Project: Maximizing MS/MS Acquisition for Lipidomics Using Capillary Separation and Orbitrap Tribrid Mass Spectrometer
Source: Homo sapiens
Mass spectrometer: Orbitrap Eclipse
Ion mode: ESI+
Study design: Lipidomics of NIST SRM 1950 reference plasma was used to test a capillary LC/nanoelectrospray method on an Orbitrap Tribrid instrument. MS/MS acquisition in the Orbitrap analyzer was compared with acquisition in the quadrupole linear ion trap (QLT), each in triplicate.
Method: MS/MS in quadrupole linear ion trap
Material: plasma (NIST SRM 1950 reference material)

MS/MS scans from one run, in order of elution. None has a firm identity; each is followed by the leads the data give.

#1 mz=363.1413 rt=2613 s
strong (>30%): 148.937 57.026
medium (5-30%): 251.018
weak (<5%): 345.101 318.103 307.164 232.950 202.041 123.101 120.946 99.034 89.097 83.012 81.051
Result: Best ion formula, uncertain: C17H24NaO7+. This ion alone may not settle the call. Some main peaks are unassigned, so the spectrum may be mixed.

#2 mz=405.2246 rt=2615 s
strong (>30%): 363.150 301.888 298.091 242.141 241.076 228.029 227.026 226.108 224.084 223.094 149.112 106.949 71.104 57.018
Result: Best ion formula, uncertain: C21H34NaO6+. This ion alone may not settle the call.

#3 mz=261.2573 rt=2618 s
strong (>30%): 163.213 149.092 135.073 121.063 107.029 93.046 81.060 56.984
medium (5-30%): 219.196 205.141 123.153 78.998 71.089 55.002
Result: No confident match or formula.
